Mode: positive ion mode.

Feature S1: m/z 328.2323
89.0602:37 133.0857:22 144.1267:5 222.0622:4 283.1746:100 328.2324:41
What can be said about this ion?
Tentatively CCOCCOCCOCCOCCOCCOCCO (C14H30O7, [M+NH4]+). Class: Organooxygen compounds. A better scan would help confirm this. Confidence 0.57. Retention 282 s.
Chance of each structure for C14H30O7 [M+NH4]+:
CCOCCOCCOCCOCCOCCOCCO (0.57)
none of these (0.43)

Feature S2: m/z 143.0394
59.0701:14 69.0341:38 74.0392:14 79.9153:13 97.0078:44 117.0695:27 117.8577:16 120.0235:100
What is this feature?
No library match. No confident formula. Retention 277 s.

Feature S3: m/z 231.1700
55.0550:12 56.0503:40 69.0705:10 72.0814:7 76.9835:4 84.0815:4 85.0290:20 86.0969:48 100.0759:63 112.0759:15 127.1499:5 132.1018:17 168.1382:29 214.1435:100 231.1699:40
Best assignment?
Tentatively 2-(5-aminopentanoylamino)-4-methylpentanoic acid, CC(C)CC(NC(=O)CCCCN)C(=O)O or a related isomer (C11H22N2O3, [M+H]+). Class: Carboxylic acids and derivatives. Confidence 0.56. Retention 282 s.
Chance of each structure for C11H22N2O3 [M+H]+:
2-(5-aminopentanoylamino)-4-methylpentanoic acid, CC(C)CC(NC(=O)CCCCN)C(=O)O (0.56)
none of these (0.44)

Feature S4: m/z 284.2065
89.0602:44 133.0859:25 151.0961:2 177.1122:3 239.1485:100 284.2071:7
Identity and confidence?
Tentatively 3,6,9,12,15-Pentaoxaheptadecan-1-ol, CCOCCOCCOCCOCCOCCO (C12H26O6, [M+NH4]+). Class: Organooxygen compounds. Confidence 0.54. Retention 275 s.
Chance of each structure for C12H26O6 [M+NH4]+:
3,6,9,12,15-Pentaoxaheptadecan-1-ol, CCOCCOCCOCCOCCOCCO (0.54)
none of these (0.46)

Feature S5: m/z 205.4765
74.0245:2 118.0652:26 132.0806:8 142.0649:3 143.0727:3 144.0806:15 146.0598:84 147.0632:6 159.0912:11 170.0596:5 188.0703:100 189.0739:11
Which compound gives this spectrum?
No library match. No confident formula. Retention 279 s.

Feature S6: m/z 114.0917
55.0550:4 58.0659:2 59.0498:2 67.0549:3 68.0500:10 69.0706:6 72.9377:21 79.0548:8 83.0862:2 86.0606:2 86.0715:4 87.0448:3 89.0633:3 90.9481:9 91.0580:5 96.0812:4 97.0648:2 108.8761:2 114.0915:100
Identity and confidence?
C6H12NO+; most likely C6H11NO as [M+H]+. No structure assigned. Retention 274 s.

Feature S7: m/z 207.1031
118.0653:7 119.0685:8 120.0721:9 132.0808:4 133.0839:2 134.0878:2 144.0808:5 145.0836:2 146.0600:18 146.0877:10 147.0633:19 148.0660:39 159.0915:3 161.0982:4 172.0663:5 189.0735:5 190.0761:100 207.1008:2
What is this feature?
Tentative composition C11H13N2O2+. What was isolated is the M+2 isotope of that ion. Retention 277 s.

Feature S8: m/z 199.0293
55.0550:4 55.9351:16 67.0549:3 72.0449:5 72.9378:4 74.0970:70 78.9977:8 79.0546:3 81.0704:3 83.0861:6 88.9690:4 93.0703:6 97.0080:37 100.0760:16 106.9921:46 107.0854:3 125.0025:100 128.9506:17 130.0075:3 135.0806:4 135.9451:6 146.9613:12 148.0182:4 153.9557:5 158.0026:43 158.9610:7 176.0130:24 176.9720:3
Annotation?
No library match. No confident formula. Retention 273 s.

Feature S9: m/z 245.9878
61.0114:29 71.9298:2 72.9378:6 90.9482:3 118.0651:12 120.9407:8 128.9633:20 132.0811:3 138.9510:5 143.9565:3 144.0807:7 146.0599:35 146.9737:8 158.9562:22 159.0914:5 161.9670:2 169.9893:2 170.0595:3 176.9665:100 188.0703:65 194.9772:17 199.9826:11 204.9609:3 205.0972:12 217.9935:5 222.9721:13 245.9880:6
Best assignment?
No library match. No confident formula. Neutral losses: CH2O2 to 199.9826. Retention 280 s.

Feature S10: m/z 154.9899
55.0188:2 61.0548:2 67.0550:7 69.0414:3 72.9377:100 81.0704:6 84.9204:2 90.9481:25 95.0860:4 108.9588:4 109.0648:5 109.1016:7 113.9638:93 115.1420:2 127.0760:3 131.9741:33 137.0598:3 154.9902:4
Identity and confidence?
Reads as inorganic or metal-containing ion. Confidence 0.80. Retention 279 s.

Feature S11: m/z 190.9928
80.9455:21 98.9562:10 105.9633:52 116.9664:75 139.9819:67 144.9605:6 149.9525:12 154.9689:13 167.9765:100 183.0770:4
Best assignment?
Reads as inorganic or metal-containing ion. Confidence 0.80. Retention 270 s.

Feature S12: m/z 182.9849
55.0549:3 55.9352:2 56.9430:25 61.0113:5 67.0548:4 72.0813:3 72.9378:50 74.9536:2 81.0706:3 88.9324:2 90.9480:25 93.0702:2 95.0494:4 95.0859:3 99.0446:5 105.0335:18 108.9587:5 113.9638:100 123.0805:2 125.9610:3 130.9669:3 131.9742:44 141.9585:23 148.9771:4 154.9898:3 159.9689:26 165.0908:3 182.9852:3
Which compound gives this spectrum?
Reads as inorganic or metal-containing ion. A better scan would help confirm this. Confidence 0.78. Retention 280 s.

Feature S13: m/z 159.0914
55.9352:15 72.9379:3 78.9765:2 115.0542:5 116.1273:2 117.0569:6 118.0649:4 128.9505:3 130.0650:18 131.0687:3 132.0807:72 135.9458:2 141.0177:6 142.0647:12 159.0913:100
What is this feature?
C10H11N2+; most likely C10H10N2 as [M+H]+. No structure assigned. Confidence 0.80. Retention 278 s.
Chance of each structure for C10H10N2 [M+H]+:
1,2,3,4-tetrahydropyrrolo[2,3-b]indole, c1ccc2c3c([nH]c2c1)NCC3 (0.15)
none of these (0.85)

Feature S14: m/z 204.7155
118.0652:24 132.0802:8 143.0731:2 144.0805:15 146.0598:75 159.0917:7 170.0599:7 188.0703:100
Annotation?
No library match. No confident formula. Retention 278 s.

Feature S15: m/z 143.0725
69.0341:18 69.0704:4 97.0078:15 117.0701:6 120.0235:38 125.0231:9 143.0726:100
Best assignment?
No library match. No confident formula. Retention 277 s.

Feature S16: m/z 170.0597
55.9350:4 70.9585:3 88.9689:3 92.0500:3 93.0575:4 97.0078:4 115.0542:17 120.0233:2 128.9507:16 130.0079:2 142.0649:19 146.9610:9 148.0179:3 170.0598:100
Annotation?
Ion formula C11H8NO+; adduct and structure open. Possibly formed in the source. Retention 278 s.

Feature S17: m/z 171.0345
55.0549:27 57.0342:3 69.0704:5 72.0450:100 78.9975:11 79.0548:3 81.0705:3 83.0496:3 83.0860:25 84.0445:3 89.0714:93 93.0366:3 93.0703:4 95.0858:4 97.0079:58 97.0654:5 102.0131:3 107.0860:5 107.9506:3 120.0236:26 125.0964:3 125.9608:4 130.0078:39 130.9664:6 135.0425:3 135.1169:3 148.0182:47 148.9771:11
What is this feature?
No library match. No confident formula. Retention 275 s.

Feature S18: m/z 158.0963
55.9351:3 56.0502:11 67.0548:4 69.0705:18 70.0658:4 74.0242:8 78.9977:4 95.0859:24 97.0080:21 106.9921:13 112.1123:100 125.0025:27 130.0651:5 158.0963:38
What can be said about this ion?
Tentative composition C11H12N+. Possibly formed in the source. Some main peaks are unassigned, so the spectrum may be mixed. Retention 280 s.

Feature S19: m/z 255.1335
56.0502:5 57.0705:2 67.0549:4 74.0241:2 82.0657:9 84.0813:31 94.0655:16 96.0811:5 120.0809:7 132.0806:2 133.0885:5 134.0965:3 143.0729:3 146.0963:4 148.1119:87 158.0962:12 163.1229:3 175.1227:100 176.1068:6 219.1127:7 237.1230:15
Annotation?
Likely pyrraline, NC(CCCCn1c(C=O)ccc1CO)C(=O)O (C12H18N2O4, [M+H]+). Class: Carboxylic acids and derivatives. Confidence 0.70. Retention 271 s.
Chance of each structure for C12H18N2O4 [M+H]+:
pyrraline, NC(CCCCn1c(C=O)ccc1CO)C(=O)O (0.70)
NC(CCCCc1cc(CO)[nH]c1C=O)C(=O)O (0.04)
none of these (0.26)

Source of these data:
Source: Mus musculus
MS platform: Q Exactive
Preparation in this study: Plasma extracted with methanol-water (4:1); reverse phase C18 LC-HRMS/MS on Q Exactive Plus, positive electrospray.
Strain: C57Bl/6j
Treatment: prebiotic
Method: C18 positive, Q Exactive Plus
Health: healthy
Extract: methanol-water (4:1)
Material: blood plasma
Project: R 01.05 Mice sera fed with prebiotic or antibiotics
